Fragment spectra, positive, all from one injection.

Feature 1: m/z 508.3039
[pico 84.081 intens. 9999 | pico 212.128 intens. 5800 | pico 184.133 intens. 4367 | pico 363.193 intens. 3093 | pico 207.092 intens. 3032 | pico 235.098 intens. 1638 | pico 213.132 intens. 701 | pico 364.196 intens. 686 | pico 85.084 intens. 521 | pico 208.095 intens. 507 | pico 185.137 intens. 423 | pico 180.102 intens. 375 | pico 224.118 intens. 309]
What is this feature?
Best ion formula, uncertain: C27H38N7O3+. Confidence 0.51. tR 3.5 min.
Fragment ions: 363.193 C20H23N6O+; 235.098 C14H11N4+; 212.128 C11H18NO3+; 207.092 C14H11N2+; 184.133 C10H18NO2+; 84.081 C5H10N+

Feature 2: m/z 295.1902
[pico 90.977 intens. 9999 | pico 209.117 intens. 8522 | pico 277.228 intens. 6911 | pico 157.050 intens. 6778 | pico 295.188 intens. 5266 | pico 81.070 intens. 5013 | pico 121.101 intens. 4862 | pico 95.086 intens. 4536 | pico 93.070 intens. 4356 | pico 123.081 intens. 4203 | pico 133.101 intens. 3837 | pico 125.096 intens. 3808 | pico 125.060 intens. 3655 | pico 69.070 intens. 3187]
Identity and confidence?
Composition C17H27O4+; not identified further. Confidence 0.99. tR 3.7 min.
Fragment ions: 295.188 precursor; 209.117 C12H17O3+ (C5H10O lost); 157.050 C7H9O4+; 133.101 C10H13+; 125.096 C8H13O+; 125.060 C7H9O2+; 123.081 C8H11O+; 121.101 C9H13+; 95.086 C7H11+; 93.070 C7H9+; 81.070 C6H9+; 69.070 C5H9+

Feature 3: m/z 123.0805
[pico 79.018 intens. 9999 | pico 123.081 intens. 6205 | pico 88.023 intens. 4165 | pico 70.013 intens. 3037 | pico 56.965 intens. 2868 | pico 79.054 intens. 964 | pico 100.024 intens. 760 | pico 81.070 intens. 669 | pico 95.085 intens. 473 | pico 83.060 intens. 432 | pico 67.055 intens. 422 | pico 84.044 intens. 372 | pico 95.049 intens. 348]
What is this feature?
Likely formula C8H10O ([M+H]+, ion C8H11O+). tR 3.4 min.

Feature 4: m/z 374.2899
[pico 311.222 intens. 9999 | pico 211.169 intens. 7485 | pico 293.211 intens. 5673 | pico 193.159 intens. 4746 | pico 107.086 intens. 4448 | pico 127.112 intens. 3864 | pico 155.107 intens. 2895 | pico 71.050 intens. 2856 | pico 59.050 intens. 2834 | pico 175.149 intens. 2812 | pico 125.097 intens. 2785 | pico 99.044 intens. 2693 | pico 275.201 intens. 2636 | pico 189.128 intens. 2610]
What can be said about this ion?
Likely formula C20H36O5 ([M+NH4]+, ion C20H40NO5+). This scan alone may not settle the call. Confidence 0.82. tR 3.5 min.
Fragment ions: 311.222 C18H31O4+ (C2H9NO lost); 293.211 C18H29O3+ (C2H11NO2 lost); 275.201 C18H27O2+ (C2H13NO3 lost); 211.169 C13H23O2+; 193.159 C13H21O+; 189.128 C13H17O+; 175.149 C13H19+; 155.107 C9H15O2+; 127.112 C8H15O+; 125.097 C8H13O+; 107.086 C8H11+; 99.044 C5H7O2+; 71.050 C4H7O+; 59.050 C3H7O+

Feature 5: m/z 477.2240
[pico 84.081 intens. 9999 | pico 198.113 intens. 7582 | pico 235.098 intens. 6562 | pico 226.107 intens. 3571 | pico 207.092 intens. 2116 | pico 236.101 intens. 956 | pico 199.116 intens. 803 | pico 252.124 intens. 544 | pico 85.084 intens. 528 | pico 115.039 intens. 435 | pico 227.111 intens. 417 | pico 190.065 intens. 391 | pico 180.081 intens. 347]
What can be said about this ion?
Best ion formula, uncertain: C25H29N6O4+. Confidence 0.83. tR 3.4 min.
Fragment ions: 235.098 C14H11N4+; 226.107 C11H16NO4+; 207.092 C14H11N2+; 198.113 C10H16NO3+; 115.039 C5H7O3+; 84.081 C5H10N+

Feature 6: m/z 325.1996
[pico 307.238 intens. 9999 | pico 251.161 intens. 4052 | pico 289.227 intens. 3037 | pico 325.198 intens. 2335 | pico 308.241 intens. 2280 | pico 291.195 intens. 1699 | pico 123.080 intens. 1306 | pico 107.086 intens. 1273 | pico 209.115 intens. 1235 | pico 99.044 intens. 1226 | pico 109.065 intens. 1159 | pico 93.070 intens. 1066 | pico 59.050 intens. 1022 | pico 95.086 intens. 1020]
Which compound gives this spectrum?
Best ion formula, uncertain: C18H29O5+. This scan alone may not settle the call. tR 3.3 min.

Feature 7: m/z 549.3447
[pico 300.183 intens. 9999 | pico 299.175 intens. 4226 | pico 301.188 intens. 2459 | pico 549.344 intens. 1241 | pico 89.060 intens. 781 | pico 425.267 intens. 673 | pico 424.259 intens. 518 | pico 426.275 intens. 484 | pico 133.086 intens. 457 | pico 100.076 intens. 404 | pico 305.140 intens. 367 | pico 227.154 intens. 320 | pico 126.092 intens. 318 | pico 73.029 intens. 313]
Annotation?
Likely formula C32H44N4O4 ([M+H]+, ion C32H45N4O4+). Likely class: Tetrapyrroles and derivatives. This scan alone may not settle the call. Confidence 0.86. tR 3.7 min.
Fragment ions: 549.344 precursor; 426.275 C25H36N3O3+; 424.259 C25H34N3O3+; 300.183 C18H24N2O2+•; 299.175 C18H23N2O2+; 100.076 C5H10NO+

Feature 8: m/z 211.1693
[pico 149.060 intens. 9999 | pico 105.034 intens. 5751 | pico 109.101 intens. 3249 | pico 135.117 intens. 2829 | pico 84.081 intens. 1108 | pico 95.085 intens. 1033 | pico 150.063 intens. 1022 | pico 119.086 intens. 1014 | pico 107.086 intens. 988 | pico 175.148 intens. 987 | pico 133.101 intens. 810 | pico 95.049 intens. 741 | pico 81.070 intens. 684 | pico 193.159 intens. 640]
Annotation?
Low-mass fragments fit 135.117 C10H15+, 109.101 C8H13+, 107.086 C8H11+, 95.085 C7H11+, 95.049 C6H7O+, 81.070 C6H9+. No confident formula. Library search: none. tR 3.4 min.

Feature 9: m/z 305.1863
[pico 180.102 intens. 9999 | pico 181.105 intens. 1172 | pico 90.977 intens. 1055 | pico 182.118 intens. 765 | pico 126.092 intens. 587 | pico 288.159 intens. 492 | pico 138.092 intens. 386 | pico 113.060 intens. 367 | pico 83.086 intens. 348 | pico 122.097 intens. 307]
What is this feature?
Ranked ion formulas (unconfirmed): C17H25N2O3+ (score 0.89, explains 86%). Top candidate: [M+H]+ of C17H24N2O3. If C17H25N2O3+: main product ions: 288.159 C17H22NO3+, 182.118 C10H16NO2+, 180.102 C10H14NO2+, 126.092 C7H12NO+. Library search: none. tR 3.6 min.

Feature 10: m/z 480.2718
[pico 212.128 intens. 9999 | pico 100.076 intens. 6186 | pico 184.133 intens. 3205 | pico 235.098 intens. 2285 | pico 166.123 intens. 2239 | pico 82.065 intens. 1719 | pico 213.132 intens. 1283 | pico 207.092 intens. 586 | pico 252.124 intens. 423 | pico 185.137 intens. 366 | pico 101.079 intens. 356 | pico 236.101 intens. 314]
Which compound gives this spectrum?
Best ion formula, uncertain: C25H34N7O3+. This ion alone may not settle the call. Confidence 0.77. tR 3.5 min.
Fragment ions: 252.124 C14H14N5+; 235.098 C14H11N4+; 212.128 C11H18NO3+; 207.092 C14H11N2+; 184.133 C10H18NO2+; 166.123 C10H16NO+; 100.076 C5H10NO+; 82.065 C5H8N+

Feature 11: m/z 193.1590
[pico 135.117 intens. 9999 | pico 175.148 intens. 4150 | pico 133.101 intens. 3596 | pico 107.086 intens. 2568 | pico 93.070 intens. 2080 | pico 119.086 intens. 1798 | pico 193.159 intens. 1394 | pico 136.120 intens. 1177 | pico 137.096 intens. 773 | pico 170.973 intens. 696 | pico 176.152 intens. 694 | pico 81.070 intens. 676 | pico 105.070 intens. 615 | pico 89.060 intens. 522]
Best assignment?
Likely formula C13H20O ([M+H]+, ion C13H21O+). Confidence 0.79. tR 3.7 min.
Fragment ions: 193.159 precursor; 175.148 C13H19+ (H2O lost); 137.096 C9H13O+ (C4H8 lost); 135.117 C10H15+ (C3H6O lost); 133.101 C10H13+ (C3H8O lost); 119.086 C9H11+ (C4H10O lost); 107.086 C8H11+ (C5H10O lost); 105.070 C8H9+ (C5H12O lost); 93.070 C7H9+; 81.070 C6H9+
Chance of each structure for C13H20O [M+H]+: 0.10 Ionone, CC(=O)C=CC1C(C)=CCCC1(C)C; 0.05 1-(3-methyl-6-prop-1-en-2-ylcyclohex-2-en-1-yl)propan-2-one, C=C(C)C1CCC(C)=CC1CC(C)=O; 0.04 pseudoionone, CC(=O)C=CC=C(C)CCC=C(C)C; 0.81 none of these

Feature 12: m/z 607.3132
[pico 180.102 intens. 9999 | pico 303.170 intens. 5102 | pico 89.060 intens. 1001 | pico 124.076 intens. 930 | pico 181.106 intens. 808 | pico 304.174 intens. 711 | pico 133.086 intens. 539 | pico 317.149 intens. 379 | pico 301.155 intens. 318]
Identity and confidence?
Best ion formula, uncertain: C33H43N4O7+. Likely class: Tetrapyrroles and derivatives. Confidence 0.89. tR 3.6 min.
Fragment ions: 303.170 C17H23N2O3+; 180.102 C10H14NO2+; 124.076 C7H10NO+

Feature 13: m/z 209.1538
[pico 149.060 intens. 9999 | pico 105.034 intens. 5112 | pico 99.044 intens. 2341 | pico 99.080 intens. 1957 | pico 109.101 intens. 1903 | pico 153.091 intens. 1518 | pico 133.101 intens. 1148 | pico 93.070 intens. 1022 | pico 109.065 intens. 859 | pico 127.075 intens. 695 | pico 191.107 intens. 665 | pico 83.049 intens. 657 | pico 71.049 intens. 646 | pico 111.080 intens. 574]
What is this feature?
Likely formula C13H20O2 ([M+H]+, ion C13H21O2+). Confidence 0.89. tR 3.3 min.
Fragment ions: 153.091 C9H13O2+ (C4H8 lost); 133.101 C10H13+ (C3H8O2 lost); 127.075 C7H11O2+ (C6H10 lost); 111.080 C7H11O+ (C6H10O lost); 109.101 C8H13+; 109.065 C7H9O+; 105.034 C7H5O+; 99.080 C6H11O+; 99.044 C5H7O2+; 93.070 C7H9+; 83.049 C5H7O+; 71.049 C4H7O+

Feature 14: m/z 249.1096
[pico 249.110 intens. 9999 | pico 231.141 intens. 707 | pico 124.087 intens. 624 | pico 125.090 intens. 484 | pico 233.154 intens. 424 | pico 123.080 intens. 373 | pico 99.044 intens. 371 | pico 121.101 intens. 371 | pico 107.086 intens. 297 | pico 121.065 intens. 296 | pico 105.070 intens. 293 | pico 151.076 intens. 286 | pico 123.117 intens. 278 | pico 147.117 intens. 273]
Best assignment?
Best ion formula, uncertain: C12H18NaO4+. This scan alone may not settle the call. Confidence 0.78. tR 3.6 min.
Fragment ions: 249.110 precursor; 151.076 C9H11O2+ (C3H7NaO2 lost); 147.117 C11H15+; 123.117 C9H15+; 123.080 C8H11O+; 121.101 C9H13+; 121.065 C8H9O+; 107.086 C8H11+; 105.070 C8H9+; 99.044 C5H7O2+

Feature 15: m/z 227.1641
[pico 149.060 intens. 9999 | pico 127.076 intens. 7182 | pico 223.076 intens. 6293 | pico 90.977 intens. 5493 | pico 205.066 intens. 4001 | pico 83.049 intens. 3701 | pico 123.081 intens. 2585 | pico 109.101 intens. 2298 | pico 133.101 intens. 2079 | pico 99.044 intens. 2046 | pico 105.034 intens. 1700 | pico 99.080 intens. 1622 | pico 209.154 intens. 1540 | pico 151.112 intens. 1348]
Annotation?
Likely formula C13H22O3 ([M+H]+, ion C13H23O3+). Confidence 0.94. tR 3.4 min.
Fragment ions: 209.154 C13H21O2+ (H2O lost); 151.112 C10H15O+ (C3H8O2 lost); 133.101 C10H13+ (C3H10O3 lost); 127.076 C7H11O2+; 123.081 C8H11O+; 109.101 C8H13+; 105.034 C7H5O+; 99.080 C6H11O+; 99.044 C5H7O2+; 83.049 C5H7O+

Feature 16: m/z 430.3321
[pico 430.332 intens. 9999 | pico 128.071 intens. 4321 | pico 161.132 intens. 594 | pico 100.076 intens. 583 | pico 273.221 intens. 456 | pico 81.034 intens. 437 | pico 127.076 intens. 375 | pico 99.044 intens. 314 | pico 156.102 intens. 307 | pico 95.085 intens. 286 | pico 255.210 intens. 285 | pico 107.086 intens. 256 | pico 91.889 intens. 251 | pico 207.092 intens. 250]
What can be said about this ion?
Likely formula C27H43NO3 ([M+H]+, ion C27H44NO3+). Confidence 0.88. tR 3.4 min.
Fragment ions: 430.332 precursor; 273.221 C19H29O+; 255.210 C19H27+; 161.132 C12H17+; 156.102 C8H14NO2+; 128.071 C6H10NO2+; 127.076 C7H11O2+; 107.086 C8H11+; 100.076 C5H10NO+; 99.044 C5H7O2+; 95.085 C7H11+; 81.034 C5H5O+

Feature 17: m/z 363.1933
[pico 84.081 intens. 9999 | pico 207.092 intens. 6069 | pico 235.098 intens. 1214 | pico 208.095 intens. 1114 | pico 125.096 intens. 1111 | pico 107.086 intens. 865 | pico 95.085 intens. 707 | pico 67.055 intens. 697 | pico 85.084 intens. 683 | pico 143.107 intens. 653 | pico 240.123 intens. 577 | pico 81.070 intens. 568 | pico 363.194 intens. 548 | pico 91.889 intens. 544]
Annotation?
Low-mass fragments fit 143.107 C8H15O2+, 125.096 C8H13O+, 107.086 C8H11+, 95.085 C7H11+, 84.081 C5H10N+, 81.070 C6H9+, 67.055 C5H7+. No confident formula. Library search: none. tR 3.5 min.

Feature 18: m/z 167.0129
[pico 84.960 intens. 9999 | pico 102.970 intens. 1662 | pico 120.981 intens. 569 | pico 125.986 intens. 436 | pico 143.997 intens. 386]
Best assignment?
Likely inorganic or metal-containing ion. Confidence 0.80. tR 3.6 min.

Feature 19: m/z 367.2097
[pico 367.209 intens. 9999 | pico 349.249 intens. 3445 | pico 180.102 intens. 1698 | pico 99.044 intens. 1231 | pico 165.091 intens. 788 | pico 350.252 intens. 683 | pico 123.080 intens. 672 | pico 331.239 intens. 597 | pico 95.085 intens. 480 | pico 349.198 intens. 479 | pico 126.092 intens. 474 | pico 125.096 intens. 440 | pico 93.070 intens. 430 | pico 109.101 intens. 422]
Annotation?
Best ion formula, uncertain: C18H32NaO6+. This scan alone may not settle the call. tR 3.4 min.

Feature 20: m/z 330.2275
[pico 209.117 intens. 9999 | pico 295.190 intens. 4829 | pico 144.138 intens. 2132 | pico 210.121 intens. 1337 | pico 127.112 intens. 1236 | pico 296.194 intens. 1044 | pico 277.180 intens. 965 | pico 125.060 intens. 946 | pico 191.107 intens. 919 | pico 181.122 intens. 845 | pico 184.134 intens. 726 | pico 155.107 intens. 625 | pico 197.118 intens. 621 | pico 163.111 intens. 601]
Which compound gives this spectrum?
Composition C17H32NO5+; not identified further. Some main peaks are unassigned, so the spectrum may be mixed. tR 3.6 min.

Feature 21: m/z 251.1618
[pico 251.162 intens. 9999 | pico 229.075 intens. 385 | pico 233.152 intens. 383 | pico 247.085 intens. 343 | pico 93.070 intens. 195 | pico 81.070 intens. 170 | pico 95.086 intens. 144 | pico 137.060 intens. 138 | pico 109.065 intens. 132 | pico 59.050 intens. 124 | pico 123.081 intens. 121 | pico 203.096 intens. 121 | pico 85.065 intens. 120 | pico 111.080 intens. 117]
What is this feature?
Best ion formula, uncertain: C13H24NaO3+. This scan alone may not settle the call. Confidence 0.73. tR 3.7 min.
Fragment ions: 251.162 precursor; 233.152 C13H22NaO2+ (H2O lost); 123.081 C8H11O+; 111.080 C7H11O+; 109.065 C7H9O+; 95.086 C7H11+; 93.070 C7H9+; 85.065 C5H9O+; 81.070 C6H9+; 59.050 C3H7O+

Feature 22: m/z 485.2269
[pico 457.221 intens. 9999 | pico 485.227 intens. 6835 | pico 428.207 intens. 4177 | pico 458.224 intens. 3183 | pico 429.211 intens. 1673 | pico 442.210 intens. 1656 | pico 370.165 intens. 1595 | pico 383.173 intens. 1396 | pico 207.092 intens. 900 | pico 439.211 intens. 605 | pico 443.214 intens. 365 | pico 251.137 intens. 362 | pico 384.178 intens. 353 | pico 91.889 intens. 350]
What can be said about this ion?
Best ion formula, uncertain: C25H30N6NaO3+. tR 3.5 min.

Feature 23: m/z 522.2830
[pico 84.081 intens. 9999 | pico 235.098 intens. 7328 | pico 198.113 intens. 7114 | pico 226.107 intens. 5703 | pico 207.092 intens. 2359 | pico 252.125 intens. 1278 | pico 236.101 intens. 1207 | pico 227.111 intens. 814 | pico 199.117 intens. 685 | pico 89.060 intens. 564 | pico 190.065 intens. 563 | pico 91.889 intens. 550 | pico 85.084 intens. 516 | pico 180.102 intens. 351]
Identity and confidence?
Low-mass fragments fit 89.060 C4H9O2+, 84.081 C5H10N+. No confident formula. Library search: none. tR 3.5 min.

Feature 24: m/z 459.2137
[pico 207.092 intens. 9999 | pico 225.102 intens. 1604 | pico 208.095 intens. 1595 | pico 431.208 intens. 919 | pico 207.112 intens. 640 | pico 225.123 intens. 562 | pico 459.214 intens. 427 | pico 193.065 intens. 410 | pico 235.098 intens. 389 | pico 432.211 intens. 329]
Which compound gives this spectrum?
Tentatively CCCCc1nc(C)c(CC(=O)O)c(=O)n1Cc1ccc(-c2ccccc2-c2nn[nH]n2)cc1 (C25H26N6O3, [M+H]+). Likely class: Benzene and substituted derivatives. Confidence 0.54. tR 3.4 min.
Fragment ions: 459.214 precursor; 225.123 C11H17N2O3+; 225.102 C14H13N2O+; 207.112 C11H15N2O2+; 207.092 C14H11N2+; 193.065 C14H9O+
Chance of each structure for C25H26N6O3 [M+H]+: 0.54 CCCCc1nc(C)c(CC(=O)O)c(=O)n1Cc1ccc(-c2ccccc2-c2nn[nH]n2)cc1; 0.03 CC(O)CCC1=NC2(CCC(=O)C2)C(=O)N1Cc1ccc(-c2ccccc2-c2nn[nH]n2)cc1 (in silico); 0.43 none of these

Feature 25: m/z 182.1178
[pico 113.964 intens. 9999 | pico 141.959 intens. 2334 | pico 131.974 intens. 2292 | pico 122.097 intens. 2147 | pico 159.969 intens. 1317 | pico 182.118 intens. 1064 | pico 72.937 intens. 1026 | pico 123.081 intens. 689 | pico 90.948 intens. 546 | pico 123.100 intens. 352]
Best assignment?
Composition C10H16NO2+; not identified further. This scan alone may not settle the call. Some main peaks are unassigned, so the spectrum may be mixed. tR 3.7 min.

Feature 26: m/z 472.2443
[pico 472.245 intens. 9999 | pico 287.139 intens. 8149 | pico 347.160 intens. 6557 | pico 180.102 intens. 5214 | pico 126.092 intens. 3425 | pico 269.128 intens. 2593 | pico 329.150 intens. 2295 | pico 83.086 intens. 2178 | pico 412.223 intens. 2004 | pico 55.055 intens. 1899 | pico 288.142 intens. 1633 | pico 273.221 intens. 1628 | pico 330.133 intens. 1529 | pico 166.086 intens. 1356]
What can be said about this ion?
Best ion formula, uncertain: C25H34N3O6+. Confidence 0.59. tR 3.6 min.
Fragment ions: 472.245 precursor; 412.223 C23H30N3O4+ (C2H4O2 lost); 347.160 C18H23N2O5+; 330.133 C18H20NO5+; 329.150 C18H21N2O4+; 287.139 C16H19N2O3+; 273.221 C19H29O+; 269.128 C16H17N2O2+; 180.102 C10H14NO2+; 166.086 C9H12NO2+; 126.092 C7H12NO+; 83.086 C6H11+; 55.055 C4H7+

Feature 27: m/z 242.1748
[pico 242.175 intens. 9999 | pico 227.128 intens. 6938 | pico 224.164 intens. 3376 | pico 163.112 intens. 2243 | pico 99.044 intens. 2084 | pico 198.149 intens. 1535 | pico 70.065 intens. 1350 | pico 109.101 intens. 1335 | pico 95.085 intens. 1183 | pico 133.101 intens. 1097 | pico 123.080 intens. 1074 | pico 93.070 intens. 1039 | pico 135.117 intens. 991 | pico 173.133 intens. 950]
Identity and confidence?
Best ion formula, uncertain: C13H24NO3+. Confidence 0.84. tR 3.6 min.
Fragment ions: 242.175 precursor; 224.164 C13H22NO2+ (H2O lost); 198.149 C11H20NO2+ (C2H4O lost); 163.112 C11H15O+ (C2H9NO2 lost); 135.117 C10H15+; 133.101 C10H13+; 123.080 C8H11O+; 109.101 C8H13+; 99.044 C5H7O2+; 95.085 C7H11+; 93.070 C7H9+; 70.065 C4H8N+

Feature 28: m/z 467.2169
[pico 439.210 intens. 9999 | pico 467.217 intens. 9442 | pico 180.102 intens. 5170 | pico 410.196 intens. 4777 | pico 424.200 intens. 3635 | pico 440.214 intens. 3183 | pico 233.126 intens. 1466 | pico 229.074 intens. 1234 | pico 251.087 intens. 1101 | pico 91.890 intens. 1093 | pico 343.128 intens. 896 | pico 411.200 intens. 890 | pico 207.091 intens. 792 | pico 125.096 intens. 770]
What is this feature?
Best ion formula, uncertain: C25H28N6NaO2+. This ion alone may not settle the call. tR 3.4 min.

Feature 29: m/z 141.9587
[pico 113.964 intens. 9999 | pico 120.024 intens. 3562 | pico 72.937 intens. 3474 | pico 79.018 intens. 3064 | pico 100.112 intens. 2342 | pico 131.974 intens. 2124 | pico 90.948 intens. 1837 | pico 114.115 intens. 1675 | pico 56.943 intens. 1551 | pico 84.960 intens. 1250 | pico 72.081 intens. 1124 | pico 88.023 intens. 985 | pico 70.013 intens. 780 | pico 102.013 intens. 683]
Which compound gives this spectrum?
Probably not a sample metabolite as such: iron adduct ion, FeC3H4NO2+. Confidence 0.97. tR 3.6 min.

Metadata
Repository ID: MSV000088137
